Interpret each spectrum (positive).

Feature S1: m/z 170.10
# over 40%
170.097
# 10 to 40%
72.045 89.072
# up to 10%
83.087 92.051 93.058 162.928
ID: Low-mass fragments fit 83.087 C6H11+. Retention time: 2250 s.

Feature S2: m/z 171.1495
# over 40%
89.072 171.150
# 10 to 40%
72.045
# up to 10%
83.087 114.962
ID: Low-mass fragments fit 89.072 C3H9N2O+, 83.087 C6H11+. Retention time: 2261 s.

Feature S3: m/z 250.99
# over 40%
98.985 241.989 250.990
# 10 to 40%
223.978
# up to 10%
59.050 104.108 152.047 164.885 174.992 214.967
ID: Likely inorganic or metal-containing ion. Confidence 0.80. Retention time: 2261 s.

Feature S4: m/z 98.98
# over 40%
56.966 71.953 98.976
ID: Likely inorganic or metal-containing ion. Confidence 0.80. Retention time: 2257 s.

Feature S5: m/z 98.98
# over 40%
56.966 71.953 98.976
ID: Likely inorganic or metal-containing ion. Confidence 0.80. Retention time: 2247 s.

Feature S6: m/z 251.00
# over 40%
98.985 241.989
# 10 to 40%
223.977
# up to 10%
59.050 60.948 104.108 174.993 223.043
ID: Likely inorganic or metal-containing ion. Confidence 0.80. Retention time: 2248 s.

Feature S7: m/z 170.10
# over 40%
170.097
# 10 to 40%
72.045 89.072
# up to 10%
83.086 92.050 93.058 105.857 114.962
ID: Low-mass fragments fit 83.086 C6H11+. Retention time: 2261 s.

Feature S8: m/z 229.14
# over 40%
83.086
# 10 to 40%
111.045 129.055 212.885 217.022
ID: Unassigned. Retention time: 2266 s.

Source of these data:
Species: Cellulomonas_sp
Instrument: Q Exactive
Preparation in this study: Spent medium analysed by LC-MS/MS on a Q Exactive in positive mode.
Sample: strain: URHD0024; treatment: bacterial isolate incubation in plant exudates; method: Q Exactive, positive mode, LC-MS/MS; material: spent medium
Dataset: Avena isolates exudates uptake
